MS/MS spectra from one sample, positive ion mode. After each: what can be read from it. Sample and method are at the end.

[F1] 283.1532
vs (>50%): [107.049 [C7H7O+]]
s (15-50%): [283.154 [precursor]	189.127 [C13H17O+ (C2H6O4 lost)]	99.044 [C5H7O2+]]
m (4-15%): [265.053	221.875	191.106 [C12H15O2+ (C3H8O3 lost)]	181.122 [C11H17O2+]	163.112 [C11H15O+]	153.126 [C10H17O+]	135.116 [C10H15+]	133.065 [C9H9O+]	123.080 [C8H11O+]	121.101 [C9H13+]	111.044 [C6H7O2+]	107.086 [C8H11+]	99.080 [C6H11O+]	67.055 [C5H7+]]
Tentative composition C15H23O5+. Estimated probability 0.79. Eluted at 4.7 min.
Candidates for C15H22O5 [M+H]+, with the chance of each: 6-[2-hydroxy-4-(2-hydroxyphenyl)butyl]oxane-3,4-diol, Oc1ccccc1CCC(O)CC1CC(O)C(O)CO1 6% | COC(CC1OC1C(O)COCc1ccccc1)OC 6% | other 88%

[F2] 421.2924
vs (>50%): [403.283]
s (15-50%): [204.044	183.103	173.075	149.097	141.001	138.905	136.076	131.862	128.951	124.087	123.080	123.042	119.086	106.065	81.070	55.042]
Mass differences fit H2O to 403.283. By mass alone: 136.076 C8H10NO+, 124.087 C6H10N3+, 123.080 C8H11O+, 119.086 C9H11+, 106.065 C7H8N+, 81.070 C6H9+. Formula: undetermined. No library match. Eluted at 4.8 min.

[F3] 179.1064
vs (>50%): [179.107 [precursor]	161.096 [C11H13O+ (H2O lost)]	151.112 [C10H15O+ (CO lost)]	133.101 [C10H13+ (CH2O2 lost)]	119.085 [C9H11+ (C2H4O2 lost)]	119.049 [C8H7O+ (C3H8O lost)]	105.070 [C8H9+ (C3H6O2 lost)]]
s (15-50%): [156.969	155.974	151.075 [C9H11O2+ (C2H4 lost)]	137.096 [C9H13O+ (C2H2O lost)]	134.012	123.080 [C8H11O+ (C3H4O lost)]	95.049 [C6H7O+ (C5H8O lost)]	93.070 [C7H9+ (C4H6O2 lost)]	91.054 [C7H7+ (C4H8O2 lost)]	81.070 [C6H9+ (C5H6O2 lost)]	56.965]
Likely formula C11H14O2 ([M+H]+, ion C11H15O2+). Estimated probability 0.73. Eluted at 4.8 min.
Candidates, with the chance of each: Loliolide, CC1(C)CC(O)CC2(C)OC(=O)C=C12 as [M+H-H2O]+ 19% | 4a,7-dimethyl-6,8a-dihydro-5H-chromen-2-one, CC1=CC2OC(=O)C=CC2(C)CC1 as [M+H]+ 4% | other 77%

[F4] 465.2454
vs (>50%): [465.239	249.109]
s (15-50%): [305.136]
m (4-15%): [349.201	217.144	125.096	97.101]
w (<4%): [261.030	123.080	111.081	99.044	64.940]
Tentative formulas, best first: C23H38NaO8+ (89% of fragment height). If right, neutral C23H38O8, [M+Na]+. Under C23H38NaO8+: peaks explained: 349.201 C20H29O5+, 305.136 C15H22NaO5+, 249.109 C12H18NaO4+, 217.144 C11H21O4+, 125.096 C8H13O+, 123.080 C8H11O+, 111.081 C7H11O+, 97.101 C7H13+. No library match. Eluted at 4.8 min.

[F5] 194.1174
vs (>50%): [194.117 [precursor]	135.044 [C8H7O2+ (C3H9N lost)]]
s (15-50%): [58.066 [C3H8N+]]
m (4-15%): [135.117 [C10H15+ (CHNO2 lost)]	135.080 [C9H11O+ (C2H5NO lost)]	133.101 [C10H13+ (CH3NO2 lost)]	109.101 [C8H13+ (C3H3NO2 lost)]	107.085 [C8H11+ (C3H5NO2 lost)]	107.049 [C7H7O+ (C4H9NO lost)]	105.070 [C8H9+ (C3H7NO2 lost)]	95.085 [C7H11+ (C4H5NO2 lost)]	93.070 [C7H9+]	57.070 [C4H9+]]
w (<4%): [149.132	149.096	111.080	81.070	81.033]
Likely formula C11H16NO2 ([M]+, ion C11H16NO2+). Estimated probability 0.78. Eluted at 4.8 min.
Candidates for C11H16NO2 [M]+, with the chance of each: (4-carboxyphenyl)methyl-trimethylazanium, C[N+](C)(C)Cc1ccc(C(=O)O)cc1 46% | other 54%

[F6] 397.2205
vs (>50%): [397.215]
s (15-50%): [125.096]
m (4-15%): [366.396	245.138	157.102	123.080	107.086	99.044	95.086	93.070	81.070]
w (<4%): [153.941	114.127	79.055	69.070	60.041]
By mass alone: 125.096 C8H13O+, 123.080 C8H11O+, 107.086 C8H11+, 99.044 C5H7O2+, 95.086 C7H11+, 93.070 C7H9+, 81.070 C6H9+, 69.070 C5H9+. Formula: undetermined. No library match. Eluted at 4.8 min.

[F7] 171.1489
vs (>50%): [171.149 [precursor]	89.071 [C3H9N2O+ (C6H10 lost)]	72.045 [C3H6NO+ (C6H13N lost)]]
s (15-50%): [156.093	148.977	143.086	130.966	97.101 [C7H13+ (C2H6N2O lost)]	83.086 [C6H11+ (C3H8N2O lost)]	55.055 [C4H7+]]
m (4-15%): [129.070	125.961	125.096 [C8H13O+ (CH6N2 lost)]	111.080 [C7H11O+ (C2H8N2 lost)]	107.951	107.085 [C8H11+ (CH8N2O lost)]	79.054 [C6H7+ (C3H12N2O lost)]	67.054 [C5H7+]]
Likely formula C9H18N2O ([M+H]+, ion C9H19N2O+). Estimated probability 0.86. Eluted at 4.9 min.
Candidates for C9H18N2O [M+H]+, with the chance of each: 3-Cyclohexyl-1,1-dimethylurea, CN(C)C(=O)NC1CCCCC1 20% | other 80%

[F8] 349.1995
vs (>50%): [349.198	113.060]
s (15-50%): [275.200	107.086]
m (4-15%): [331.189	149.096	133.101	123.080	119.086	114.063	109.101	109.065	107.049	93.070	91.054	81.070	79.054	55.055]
Mass differences fit C2H2O3 to 275.200. Tentative formulas, best first: C20H29O5+ (88% of fragment height). Under C20H29O5+: fragments: 331.189 C20H27O4+, 275.200 C18H27O2+, 149.096 C10H13O+, 133.101 C10H13+, 123.080 C8H11O+, 119.086 C9H11+, 113.060 C6H9O2+, 109.101 C8H13+, 109.065 C7H9O+, 107.086 C8H11+, 107.049 C7H7O+, 93.070 C7H9+, 91.054 C7H7+, 81.070 C6H9+, 79.054 C6H7+, 55.055 C4H7+. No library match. Eluted at 4.9 min.

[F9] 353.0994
vs (>50%): [353.100 [precursor]]
m (4-15%): [292.146	139.075 [C8H11O2+]	135.080 [C9H11O+]	125.096 [C8H13O+]	107.085 [C8H11+]	95.086 [C7H11+]	81.070 [C6H9+]]
w (<4%): [279.196	147.141	147.117 [C11H15+]	91.055	71.086 [C5H11+]	57.070 [C4H9+]]
Tentative composition C18H18NaO6+. Estimated probability 0.52. Eluted at 4.9 min.

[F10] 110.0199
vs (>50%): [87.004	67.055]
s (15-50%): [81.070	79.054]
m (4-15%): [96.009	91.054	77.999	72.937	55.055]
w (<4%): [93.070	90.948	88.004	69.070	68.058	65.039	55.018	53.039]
Reads as magnesium adduct ion (MgC2H4N3O+). This scan alone may not settle the call. Estimated probability 0.90. Eluted at 5.0 min.

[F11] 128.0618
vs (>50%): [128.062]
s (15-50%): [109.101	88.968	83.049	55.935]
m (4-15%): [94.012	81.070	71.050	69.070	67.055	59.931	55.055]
By mass alone: 67.055 C5H7+. Formula: undetermined. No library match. Eluted at 5.0 min.

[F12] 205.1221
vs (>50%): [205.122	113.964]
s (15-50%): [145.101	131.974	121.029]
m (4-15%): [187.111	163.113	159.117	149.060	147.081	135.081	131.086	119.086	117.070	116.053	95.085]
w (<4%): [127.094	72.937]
Ion formula C13H17O2+; adduct and structure open. Eluted at 5.0 min.

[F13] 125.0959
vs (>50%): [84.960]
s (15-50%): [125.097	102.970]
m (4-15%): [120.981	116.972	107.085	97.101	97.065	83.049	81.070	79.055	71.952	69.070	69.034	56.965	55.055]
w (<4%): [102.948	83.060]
Likely formula C8H12O ([M+H]+, ion C8H13O+). Eluted at 5.0 min.

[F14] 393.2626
vs (>50%): [223.133 [C13H19O3+]	205.123 [C13H17O2+]	99.044 [C5H7O2+]]
s (15-50%): [393.264 [precursor]	375.255	183.138 [C11H19O2+]	163.112 [C11H15O+]	135.080 [C9H11O+]	133.101 [C10H13+]	125.097 [C8H13O+]	123.080 [C8H11O+]	121.102 [C9H13+]	107.085 [C8H11+]]
m (4-15%): [155.107 [C9H15O2+]	137.096 [C9H13O+]	109.064 [C7H9O+]	93.070 [C7H9+]	81.070 [C6H9+]]
Ion formula C23H37O5+; adduct and structure open. This scan alone may not settle the call. Estimated probability 0.96. Eluted at 5.1 min.

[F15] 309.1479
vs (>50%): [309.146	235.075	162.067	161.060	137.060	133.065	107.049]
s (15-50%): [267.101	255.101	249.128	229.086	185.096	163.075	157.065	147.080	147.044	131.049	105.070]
Mass differences fit C3H6 to 267.101, C2H4O2 to 249.128. Tentative formulas, best first: C20H21O3+ (89% of fragment height). Under C20H21O3+: fragments: 267.101 C17H15O3+, 255.101 C16H15O3+, 249.128 C18H17O+, 235.075 C16H11O2+, 229.086 C14H13O3+, 185.096 C13H13O+, 163.075 C10H11O2+, 161.060 C10H9O2+, 157.065 C11H9O+, 147.080 C10H11O+, 147.044 C9H7O2+, 137.060 C8H9O2+, 133.065 C9H9O+, 131.049 C9H7O+, 107.049 C7H7O+, 105.070 C8H9+. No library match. Eluted at 5.1 min.

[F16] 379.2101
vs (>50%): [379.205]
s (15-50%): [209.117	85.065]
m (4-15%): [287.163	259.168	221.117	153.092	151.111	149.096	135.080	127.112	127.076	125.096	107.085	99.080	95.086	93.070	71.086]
By mass alone: 149.096 C10H13O+, 127.112 C8H15O+, 125.096 C8H13O+, 99.080 C6H11O+, 95.086 C7H11+, 93.070 C7H9+, 85.065 C5H9O+, 71.086 C5H11+. Formula: undetermined. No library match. Eluted at 5.2 min.

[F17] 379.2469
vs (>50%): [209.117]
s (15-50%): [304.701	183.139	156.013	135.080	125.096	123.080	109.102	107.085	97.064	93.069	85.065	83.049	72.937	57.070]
Tentative formulas, best first: C22H35O5+ (77% of fragment height). If right, neutral C22H34O5, [M+H]+. Under C22H35O5+: fragment formulas: 209.117 C12H17O3+, 183.139 C11H19O2+, 135.080 C9H11O+, 125.096 C8H13O+, 123.080 C8H11O+, 109.102 C8H13+, 107.085 C8H11+, 97.064 C6H9O+, 93.069 C7H9+, 85.065 C5H9O+, 83.049 C5H7O+, 57.070 C4H9+. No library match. Eluted at 5.2 min.

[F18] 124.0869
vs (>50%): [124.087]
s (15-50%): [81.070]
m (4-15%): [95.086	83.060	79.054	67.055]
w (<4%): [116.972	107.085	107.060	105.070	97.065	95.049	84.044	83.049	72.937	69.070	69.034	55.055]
Ion formula C6H10N3+; adduct and structure open. Eluted at 5.2 min.

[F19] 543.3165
vs (>50%): [189.112 [C9H17O4+]	125.096 [C8H13O+]	97.101 [C7H13+]	83.086 [C6H11+]]
s (15-50%): [355.211 [C19H31O6+]	227.128 [C12H19O4+]	213.112 [C11H17O4+]	175.096 [C8H15O4+]	157.086 [C8H13O3+]	153.091 [C9H13O2+]	129.091 [C7H13O2+]	111.080 [C7H11O+]	107.085 [C8H11+]	67.055 [C5H7+]	55.055 [C4H7+]]
m (4-15%): [543.321 [precursor]	139.075 [C8H11O2+]	69.070 [C5H9+]]
Tentative composition C28H47O10+. This scan alone may not settle the call. Estimated probability 0.86. Eluted at 5.3 min.

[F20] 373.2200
vs (>50%): [97.101 [C7H13+]	83.086 [C6H11+]]
s (15-50%): [373.225 [precursor]	189.111 [C9H17O4+]	175.097 [C8H15O4+]	129.091 [C7H13O2+]	125.096 [C8H13O+]	111.080 [C7H11O+]	69.070 [C5H9+]	67.055 [C5H7+]	55.055 [C4H7+]]
m (4-15%): [245.136	157.085 [C8H13O3+]	107.086 [C8H11+]	95.085 [C7H11+]	93.070 [C7H9+]	81.070 [C6H9+]	79.054 [C6H7+]]
Tentative composition C19H33O7+. Estimated probability 0.88. Eluted at 5.3 min.

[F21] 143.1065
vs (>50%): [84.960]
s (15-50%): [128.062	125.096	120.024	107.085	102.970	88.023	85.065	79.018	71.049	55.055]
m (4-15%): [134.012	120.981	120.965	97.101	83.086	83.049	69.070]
Ion formula C8H15O2+; adduct and structure open. Some main peaks are unassigned, so the spectrum may be mixed. Eluted at 5.3 min.

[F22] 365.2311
vs (>50%): [365.231 [precursor]	99.080 [C6H11O+]	71.086 [C5H11+]]
s (15-50%): [291.194	245.190 [C17H25O+]	193.122 [C12H17O2+]	179.106 [C11H15O2+]	175.111 [C12H15O+]	151.112 [C10H15O+]	123.080 [C8H11O+]	95.086 [C7H11+]	81.070 [C6H9+]]
m (4-15%): [165.126 [C11H17O+]	141.090	131.086 [C10H11+]	119.086 [C9H11+]	105.070 [C8H9+]	85.065 [C5H9O+]]
Tentative composition C21H33O5+. This scan alone may not settle the call. Estimated probability 0.82. Eluted at 5.3 min.

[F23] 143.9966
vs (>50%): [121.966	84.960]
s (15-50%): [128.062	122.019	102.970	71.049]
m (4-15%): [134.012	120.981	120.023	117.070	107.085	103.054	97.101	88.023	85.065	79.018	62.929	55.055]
Reads as inorganic or metal-containing ion. Estimated probability 0.80. Eluted at 5.3 min.

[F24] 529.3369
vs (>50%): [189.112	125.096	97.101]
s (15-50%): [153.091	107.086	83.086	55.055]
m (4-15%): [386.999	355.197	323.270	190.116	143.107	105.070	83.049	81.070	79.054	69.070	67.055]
Tentative formulas, best first: C28H49O9+ (83% of fragment height); C25H51N2NaO6P+ (86% of fragment height). If right, neutral C28H48O9, [M+H]+. Under C28H49O9+: main product ions: 355.197 C15H31O9+, 189.112 C9H17O4+, 153.091 C9H13O2+, 143.107 C8H15O2+, 125.096 C8H13O+, 107.086 C8H11+, 105.070 C8H9+, 97.101 C7H13+, 83.086 C6H11+, 83.049 C5H7O+, 81.070 C6H9+, 79.054 C6H7+, 69.070 C5H9+, 67.055 C5H7+, 55.055 C4H7+. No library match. Eluted at 5.4 min.

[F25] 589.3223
vs (>50%): [227.128 [C12H19O4+]	189.112 [C9H17O4+]	125.096 [C8H13O+]	97.101 [C7H13+]]
s (15-50%): [401.216 [C20H33O8+]	397.224	383.206 [C20H31O7+]	213.112 [C11H17O4+]	175.096 [C8H15O4+]	157.086 [C8H13O3+]	153.091 [C9H13O2+]	111.080 [C7H11O+]	83.086 [C6H11+]]
m (4-15%): [415.234 [C21H35O8+]	245.138 [C12H21O5+]	139.075 [C8H11O2+]	129.091 [C7H13O2+]	55.055 [C4H7+]]
Tentative composition C29H49O12+. Eluted at 5.4 min.

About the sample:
Sample origin: Homo sapiens
MS platform: Q Exactive
Preparation in this study: Stool extracted with ethanol-water (9:1); reverse-phase C18 LC-MS/MS on a Q Exactive, positive electrospray mode, 5 uL injection.
Extract: ethanol-water (9:1)
Time: visit 2
Material: stool
Treatment: sleep restriction/sleep loss
Method: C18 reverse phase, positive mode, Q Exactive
Title: ONR Primary - Stool
